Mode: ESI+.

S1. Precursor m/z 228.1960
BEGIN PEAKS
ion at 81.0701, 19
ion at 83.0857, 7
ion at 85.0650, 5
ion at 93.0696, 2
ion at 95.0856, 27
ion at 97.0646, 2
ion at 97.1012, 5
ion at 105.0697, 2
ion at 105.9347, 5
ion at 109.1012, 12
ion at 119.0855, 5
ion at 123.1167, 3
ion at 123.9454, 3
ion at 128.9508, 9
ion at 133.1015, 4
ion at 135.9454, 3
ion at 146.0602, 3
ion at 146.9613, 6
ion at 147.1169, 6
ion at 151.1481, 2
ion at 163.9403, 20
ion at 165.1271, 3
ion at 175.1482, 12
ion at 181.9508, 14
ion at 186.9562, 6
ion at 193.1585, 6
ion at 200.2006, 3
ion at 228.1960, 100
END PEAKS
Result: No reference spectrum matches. Formula: undetermined. Precursor loses CO to 200.2006, H2O + NH3 to 193.1585. Fragments with one fitting formula: 151.1481 C11H19+, 123.1167 C9H15+, 109.1012 C8H13+, 97.1012 C7H13+, 95.0856 C7H11+, 85.0650 C5H9O+, 83.0857 C6H11+, 81.0701 C6H9+. RT 4.0 min.

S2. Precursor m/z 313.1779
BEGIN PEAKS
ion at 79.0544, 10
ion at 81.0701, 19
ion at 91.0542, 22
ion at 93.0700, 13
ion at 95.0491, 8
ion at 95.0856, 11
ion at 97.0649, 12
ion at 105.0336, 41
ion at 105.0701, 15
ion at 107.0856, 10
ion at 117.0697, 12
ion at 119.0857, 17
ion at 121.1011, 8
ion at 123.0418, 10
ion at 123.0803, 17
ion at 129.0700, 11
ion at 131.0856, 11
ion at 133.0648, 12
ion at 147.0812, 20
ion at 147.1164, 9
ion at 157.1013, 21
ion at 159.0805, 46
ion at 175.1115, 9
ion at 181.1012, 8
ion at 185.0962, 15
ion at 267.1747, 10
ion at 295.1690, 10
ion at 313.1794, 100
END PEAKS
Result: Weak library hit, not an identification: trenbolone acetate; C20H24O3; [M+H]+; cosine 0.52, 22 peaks. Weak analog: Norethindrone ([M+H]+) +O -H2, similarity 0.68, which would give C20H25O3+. Candidate ion formulas, none certain: C18H26NaO3+, score 0.14. Fragments with one fitting formula: 157.1013 C12H13+, 147.1164 C11H15+, 131.0856 C10H11+, 129.0700 C10H9+, 121.1011 C9H13+, 119.0857 C9H11+, 117.0697 C9H9+, 107.0856 C8H11+, 105.0701 C8H9+, 97.0649 C6H9O+, 95.0856 C7H11+, 93.0700 C7H9+, 91.0542 C7H7+, 81.0701 C6H9+, 79.0544 C6H7+. Often a marker: 91.0542 (benzyl or tropylium); isomers are possible. RT 4.0 min.

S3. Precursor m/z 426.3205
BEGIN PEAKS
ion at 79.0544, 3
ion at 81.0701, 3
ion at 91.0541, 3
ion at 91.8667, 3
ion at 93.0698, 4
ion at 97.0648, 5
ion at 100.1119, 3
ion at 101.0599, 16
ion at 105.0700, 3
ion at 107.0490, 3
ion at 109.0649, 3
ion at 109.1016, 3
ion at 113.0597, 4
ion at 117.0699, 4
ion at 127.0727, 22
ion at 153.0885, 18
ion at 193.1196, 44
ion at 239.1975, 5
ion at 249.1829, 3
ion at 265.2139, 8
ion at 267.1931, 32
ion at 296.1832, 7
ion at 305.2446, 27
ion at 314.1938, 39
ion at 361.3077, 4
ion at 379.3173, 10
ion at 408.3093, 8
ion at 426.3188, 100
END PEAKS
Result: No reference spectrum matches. Formula: undetermined. Precursor loses H2O to 408.3093. Fragments with one fitting formula: 117.0699 C9H9+, 109.1016 C8H13+, 105.0700 C8H9+, 101.0599 C5H9O2+, 100.1119 C6H14N+, 93.0698 C7H9+, 91.0541 C7H7+, 81.0701 C6H9+, 79.0544 C6H7+. RT 4.0 min.

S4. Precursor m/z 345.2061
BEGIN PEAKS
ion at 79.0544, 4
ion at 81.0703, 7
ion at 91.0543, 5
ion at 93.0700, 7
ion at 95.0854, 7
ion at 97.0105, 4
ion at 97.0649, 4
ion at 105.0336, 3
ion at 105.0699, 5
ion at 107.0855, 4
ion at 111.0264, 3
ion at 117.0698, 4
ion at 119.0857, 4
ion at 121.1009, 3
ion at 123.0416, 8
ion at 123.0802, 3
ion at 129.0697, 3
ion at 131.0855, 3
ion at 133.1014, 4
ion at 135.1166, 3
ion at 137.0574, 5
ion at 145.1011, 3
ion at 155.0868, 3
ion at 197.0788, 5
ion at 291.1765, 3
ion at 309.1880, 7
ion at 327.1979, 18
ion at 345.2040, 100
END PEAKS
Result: Composition C21H29O4+; not identified further. RT 4.0 min.
Annotated peaks: 79.0544 C6H7+; 81.0703 C6H9+; 91.0543 C7H7+; 93.0700 C7H9+; 95.0854 C7H11+; 97.0649 C6H9O+; 105.0336 C7H5O+; 105.0699 C8H9+; 107.0855 C8H11+; 117.0698 C9H9+; 119.0857 C9H11+; 121.1009 C9H13+; 123.0802 C8H11O+; 129.0697 C10H9+; 131.0855 C10H11+; 133.1014 C10H13+; 135.1166 C10H15+; 145.1011 C11H13+; 345.2040 precursor

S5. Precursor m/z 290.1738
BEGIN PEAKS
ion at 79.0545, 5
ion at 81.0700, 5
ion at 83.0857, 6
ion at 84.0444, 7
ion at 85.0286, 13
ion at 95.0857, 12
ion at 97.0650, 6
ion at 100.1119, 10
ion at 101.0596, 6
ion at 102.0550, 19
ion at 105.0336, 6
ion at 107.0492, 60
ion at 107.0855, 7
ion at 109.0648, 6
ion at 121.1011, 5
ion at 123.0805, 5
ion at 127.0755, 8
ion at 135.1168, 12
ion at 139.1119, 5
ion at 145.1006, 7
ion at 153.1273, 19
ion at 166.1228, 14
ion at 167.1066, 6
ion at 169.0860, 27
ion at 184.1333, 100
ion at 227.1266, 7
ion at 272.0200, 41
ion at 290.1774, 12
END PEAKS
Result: Best ion formula, uncertain: C17H24NO3+. RT 4.1 min.
Annotated peaks: 79.0545 C6H7+; 81.0700 C6H9+; 83.0857 C6H11+; 84.0444 C4H6NO+; 85.0286 C4H5O2+; 95.0857 C7H11+; 97.0650 C6H9O+; 100.1119 C6H14N+; 101.0596 C5H9O2+; 102.0550 C4H8NO2+; 105.0336 C7H5O+; 107.0492 C7H7O+; 107.0855 C8H11+; 109.0648 C7H9O+; 121.1011 C9H13+; 123.0805 C8H11O+; 127.0755 C7H11O2+; 135.1168 C10H15+; 139.1119 C9H15O+; 145.1006 C11H13+; 153.1273 C10H17O+; 166.1228 C10H16NO+; 167.1066 C10H15O2+; 169.0860 C9H13O3+; 184.1333 C10H18NO2+; 290.1774 precursor

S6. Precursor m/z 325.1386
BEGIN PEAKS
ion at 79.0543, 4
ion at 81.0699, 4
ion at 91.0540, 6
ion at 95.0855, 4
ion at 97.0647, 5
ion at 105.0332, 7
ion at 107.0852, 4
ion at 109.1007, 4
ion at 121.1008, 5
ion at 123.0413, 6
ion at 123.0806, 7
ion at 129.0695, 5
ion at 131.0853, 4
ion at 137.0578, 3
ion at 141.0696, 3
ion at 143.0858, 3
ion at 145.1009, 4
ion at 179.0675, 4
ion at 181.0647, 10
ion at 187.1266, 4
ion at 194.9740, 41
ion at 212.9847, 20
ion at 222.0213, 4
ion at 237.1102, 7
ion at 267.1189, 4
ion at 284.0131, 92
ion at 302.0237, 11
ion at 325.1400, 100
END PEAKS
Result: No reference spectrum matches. Formula: undetermined. Fragments with one fitting formula: 123.0806 C8H11O+, 121.1008 C9H13+, 91.0540 C7H7+. RT 4.1 min.

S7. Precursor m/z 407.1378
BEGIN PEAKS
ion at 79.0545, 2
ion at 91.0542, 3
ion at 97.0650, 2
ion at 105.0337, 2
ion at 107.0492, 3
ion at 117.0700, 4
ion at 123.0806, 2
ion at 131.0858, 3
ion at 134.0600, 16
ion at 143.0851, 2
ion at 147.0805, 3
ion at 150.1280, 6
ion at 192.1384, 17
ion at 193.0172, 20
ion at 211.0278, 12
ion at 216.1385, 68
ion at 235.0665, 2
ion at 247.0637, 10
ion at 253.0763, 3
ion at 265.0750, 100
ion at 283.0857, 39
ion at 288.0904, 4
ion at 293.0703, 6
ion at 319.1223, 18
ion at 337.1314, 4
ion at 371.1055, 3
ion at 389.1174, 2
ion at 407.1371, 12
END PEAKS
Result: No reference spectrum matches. Candidate ion formulas, none certain: C18H23N4O5S+, score 0.46. Fragments with one fitting formula: 150.1280 C10H16N+. RT 4.2 min.

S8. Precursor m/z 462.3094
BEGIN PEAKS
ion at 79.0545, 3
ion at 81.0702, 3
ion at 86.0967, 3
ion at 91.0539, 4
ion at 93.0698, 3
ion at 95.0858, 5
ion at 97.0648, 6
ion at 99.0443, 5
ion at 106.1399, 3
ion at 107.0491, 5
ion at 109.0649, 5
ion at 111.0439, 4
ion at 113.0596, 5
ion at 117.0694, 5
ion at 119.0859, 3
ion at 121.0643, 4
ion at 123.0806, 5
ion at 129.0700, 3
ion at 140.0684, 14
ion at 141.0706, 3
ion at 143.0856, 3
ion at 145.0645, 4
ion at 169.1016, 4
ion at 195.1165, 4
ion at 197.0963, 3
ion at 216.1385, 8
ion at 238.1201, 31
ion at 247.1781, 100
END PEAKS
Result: Best ion formula, uncertain: C27H41N3NaO2+. RT 4.2 min.
Annotated peaks: 95.0858 C7H11+; 97.0648 C6H9O+; 99.0443 C5H7O2+; 107.0491 C7H7O+; 109.0649 C7H9O+; 111.0439 C6H7O2+; 113.0596 C6H9O2+; 117.0694 C9H9+; 123.0806 C8H11O+; 140.0684 C5H11NNaO2+; 195.1165 C15H15+; 216.1385 C14H18NO+; 238.1201 C14H17NNaO+; 247.1781 C13H24N2NaO+

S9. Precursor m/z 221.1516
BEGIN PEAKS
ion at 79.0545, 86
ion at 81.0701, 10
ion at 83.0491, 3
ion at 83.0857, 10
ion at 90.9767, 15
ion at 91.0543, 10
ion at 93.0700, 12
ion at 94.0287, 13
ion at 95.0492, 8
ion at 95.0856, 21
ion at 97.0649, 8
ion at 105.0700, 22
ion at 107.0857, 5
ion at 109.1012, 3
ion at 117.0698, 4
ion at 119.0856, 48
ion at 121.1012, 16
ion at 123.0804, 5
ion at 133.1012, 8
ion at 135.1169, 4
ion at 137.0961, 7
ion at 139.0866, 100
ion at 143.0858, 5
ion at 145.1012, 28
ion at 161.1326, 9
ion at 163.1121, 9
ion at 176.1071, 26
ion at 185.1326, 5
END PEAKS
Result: Best ion formula, uncertain: C12H22NaO2+. This spectrum alone may not be enough to confirm it. RT 4.2 min.
Annotated peaks: 79.0545 C6H7+; 81.0701 C6H9+; 83.0857 C6H11+; 91.0543 C7H7+; 93.0700 C7H9+; 95.0492 C6H7O+; 95.0856 C7H11+; 97.0649 C6H9O+; 105.0700 C8H9+; 107.0857 C8H11+; 119.0856 C9H11+; 121.1012 C9H13+; 123.0804 C8H11O+ (loss of C4H11NaO); 133.1012 C10H13+ (loss of C2H9NaO2); 135.1169 C10H15+ (loss of C2H7NaO2); 137.0961 C9H13O+ (loss of C3H9NaO); 161.1326 C12H17+ (loss of H5NaO2)

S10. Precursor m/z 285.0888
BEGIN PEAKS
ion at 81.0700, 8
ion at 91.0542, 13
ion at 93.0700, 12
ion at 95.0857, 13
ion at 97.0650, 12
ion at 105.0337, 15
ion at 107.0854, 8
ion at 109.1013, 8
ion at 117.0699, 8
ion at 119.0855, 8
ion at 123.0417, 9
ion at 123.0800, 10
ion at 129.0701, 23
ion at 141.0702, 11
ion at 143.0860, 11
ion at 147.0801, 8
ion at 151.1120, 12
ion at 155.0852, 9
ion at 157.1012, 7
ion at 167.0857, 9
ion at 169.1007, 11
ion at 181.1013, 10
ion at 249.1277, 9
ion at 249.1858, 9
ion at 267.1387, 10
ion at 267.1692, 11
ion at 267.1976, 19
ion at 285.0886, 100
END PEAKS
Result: Composition C18H14NaO2+; not identified further. Another ion of the same compound would help confirm this. RT 4.3 min.

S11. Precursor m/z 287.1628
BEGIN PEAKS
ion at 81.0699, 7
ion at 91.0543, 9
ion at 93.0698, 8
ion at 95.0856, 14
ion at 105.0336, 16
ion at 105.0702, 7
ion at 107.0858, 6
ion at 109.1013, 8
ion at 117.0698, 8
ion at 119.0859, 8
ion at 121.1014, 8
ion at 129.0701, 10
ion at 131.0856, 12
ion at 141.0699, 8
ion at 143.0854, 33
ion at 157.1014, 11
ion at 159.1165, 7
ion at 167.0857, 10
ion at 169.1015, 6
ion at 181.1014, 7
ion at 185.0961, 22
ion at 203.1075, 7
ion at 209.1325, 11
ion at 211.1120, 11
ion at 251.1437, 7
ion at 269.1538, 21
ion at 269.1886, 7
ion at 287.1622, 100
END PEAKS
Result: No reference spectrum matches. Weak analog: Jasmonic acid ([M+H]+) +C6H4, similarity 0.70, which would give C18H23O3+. Candidate ion formulas, none certain: C18H23O3+, score 0.90. Assuming C18H23O3+: main product ions: 269.1538 C18H21O2+, 251.1437 C18H19O+, 211.1120 C15H15O+, 209.1325 C16H17+, 203.1075 C13H15O2+, 185.0961 C13H13O+, 181.1014 C14H13+, 169.1015 C13H13+, 167.0857 C13H11+, 159.1165 C12H15+, 157.1014 C12H13+, 143.0854 C11H11+, 141.0699 C11H9+, 131.0856 C10H11+, 129.0701 C10H9+, 121.1014 C9H13+, 119.0859 C9H11+, 117.0698 C9H9+, 109.1013 C8H13+, 107.0858 C8H11+, 105.0702 C8H9+, 105.0336 C7H5O+, 95.0856 C7H11+, 93.0698 C7H9+, 91.0543 C7H7+, 81.0699 C6H9+. RT 4.3 min.

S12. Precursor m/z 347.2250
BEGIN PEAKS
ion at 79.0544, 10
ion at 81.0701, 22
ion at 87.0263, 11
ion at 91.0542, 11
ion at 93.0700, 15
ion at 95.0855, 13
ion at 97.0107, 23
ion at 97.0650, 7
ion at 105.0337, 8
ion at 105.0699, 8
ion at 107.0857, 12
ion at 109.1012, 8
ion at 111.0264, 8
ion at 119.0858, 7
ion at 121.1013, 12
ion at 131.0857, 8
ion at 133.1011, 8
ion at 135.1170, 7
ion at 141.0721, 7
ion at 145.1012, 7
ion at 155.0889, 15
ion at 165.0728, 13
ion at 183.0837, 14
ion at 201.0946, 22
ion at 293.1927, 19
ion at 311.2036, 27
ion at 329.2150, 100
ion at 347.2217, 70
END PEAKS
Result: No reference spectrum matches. Candidate ion formulas, none certain: C18H35O4S+, score 0.70. If right, neutral C18H34O4S, [M+H]+. Assuming C18H35O4S+: assigned ions: 329.2150 C18H33O3S+, 311.2036 C18H31O2S+, 293.1927 C18H29OS+, 201.0946 C10H17O2S+, 183.0837 C10H15OS+, 165.0728 C10H13S+, 155.0889 C9H15S+, 145.1012 C11H13+, 135.1170 C10H15+, 133.1011 C10H13+, 131.0857 C10H11+, 121.1013 C9H13+, 119.0858 C9H11+, 111.0264 C6H7S+, 109.1012 C8H13+, 107.0857 C8H11+, 105.0699 C8H9+, 105.0337 C7H5O+, 97.0650 C6H9O+, 97.0107 C5H5S+, 95.0855 C7H11+, 93.0700 C7H9+, 91.0542 C7H7+, 87.0263 C4H7S+, 81.0701 C6H9+, 79.0544 C6H7+. Precursor loses H2O to 329.2150, 2 H2O to 311.2036, 3 H2O to 293.1927. RT 4.3 min.

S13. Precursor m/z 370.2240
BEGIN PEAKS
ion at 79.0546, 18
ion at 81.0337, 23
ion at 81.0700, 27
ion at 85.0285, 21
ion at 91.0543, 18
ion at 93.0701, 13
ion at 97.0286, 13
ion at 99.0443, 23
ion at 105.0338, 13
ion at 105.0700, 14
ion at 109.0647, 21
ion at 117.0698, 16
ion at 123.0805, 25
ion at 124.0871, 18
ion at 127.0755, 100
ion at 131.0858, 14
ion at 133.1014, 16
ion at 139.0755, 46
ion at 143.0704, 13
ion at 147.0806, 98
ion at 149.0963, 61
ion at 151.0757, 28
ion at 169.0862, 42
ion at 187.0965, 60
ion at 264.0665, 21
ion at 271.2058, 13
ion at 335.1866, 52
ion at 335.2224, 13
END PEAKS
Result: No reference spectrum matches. Candidate ion formulas, none certain: C19H32NO6+, score 0.31. Precursor loses H2O + NH3 to 335.1866. Fragments with one fitting formula: 149.0963 C10H13O+, 143.0704 C7H11O3+, 133.1014 C10H13+, 131.0858 C10H11+, 127.0755 C7H11O2+, 117.0698 C9H9+, 105.0700 C8H9+, 99.0443 C5H7O2+, 97.0286 C5H5O2+, 93.0701 C7H9+, 91.0543 C7H7+, 85.0285 C4H5O2+, 81.0700 C6H9+, 81.0337 C5H5O+, 79.0546 C6H7+. Often a marker: 91.0543 (benzyl or tropylium); isomers are possible. RT 4.3 min.

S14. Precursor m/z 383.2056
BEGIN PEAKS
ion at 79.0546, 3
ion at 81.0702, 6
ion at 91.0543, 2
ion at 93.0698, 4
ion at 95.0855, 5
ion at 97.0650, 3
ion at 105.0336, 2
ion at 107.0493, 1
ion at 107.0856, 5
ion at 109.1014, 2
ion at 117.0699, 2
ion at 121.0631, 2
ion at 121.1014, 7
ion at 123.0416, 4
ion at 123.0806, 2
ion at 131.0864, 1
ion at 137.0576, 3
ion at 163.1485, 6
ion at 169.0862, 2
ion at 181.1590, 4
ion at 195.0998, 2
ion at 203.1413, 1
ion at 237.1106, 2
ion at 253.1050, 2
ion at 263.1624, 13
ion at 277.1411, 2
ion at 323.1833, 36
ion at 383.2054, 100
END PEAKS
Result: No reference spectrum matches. Formula: undetermined. Precursor loses C2H4O2 to 323.1833. Fragments with one fitting formula: 163.1485 C12H19+, 121.1014 C9H13+, 117.0699 C9H9+, 109.1014 C8H13+, 107.0856 C8H11+, 97.0650 C6H9O+, 95.0855 C7H11+, 93.0698 C7H9+, 91.0543 C7H7+, 81.0702 C6H9+, 79.0546 C6H7+. RT 4.4 min.

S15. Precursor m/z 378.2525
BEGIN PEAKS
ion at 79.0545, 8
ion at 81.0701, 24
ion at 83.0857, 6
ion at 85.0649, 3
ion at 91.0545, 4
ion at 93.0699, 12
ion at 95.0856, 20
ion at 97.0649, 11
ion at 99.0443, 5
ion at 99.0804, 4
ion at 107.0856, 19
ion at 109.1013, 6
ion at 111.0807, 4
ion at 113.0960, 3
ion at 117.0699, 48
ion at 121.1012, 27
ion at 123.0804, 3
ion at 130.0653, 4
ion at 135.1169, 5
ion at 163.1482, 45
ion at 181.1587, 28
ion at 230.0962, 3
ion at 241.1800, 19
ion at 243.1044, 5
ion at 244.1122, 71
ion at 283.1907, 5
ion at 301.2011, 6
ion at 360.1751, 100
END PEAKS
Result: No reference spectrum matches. Formula: undetermined. Fragments with one fitting formula: 163.1482 C12H19+, 121.1012 C9H13+, 117.0699 C9H9+, 109.1013 C8H13+, 107.0856 C8H11+, 95.0856 C7H11+, 93.0699 C7H9+, 83.0857 C6H11+, 81.0701 C6H9+, 79.0545 C6H7+. RT 4.4 min.

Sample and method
Source: Marinobacter
Mass spectrometer: Q Exactive
Preparation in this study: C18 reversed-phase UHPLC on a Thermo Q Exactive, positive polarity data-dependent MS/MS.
Study: Bacterial inhibitory zone exp 20190118
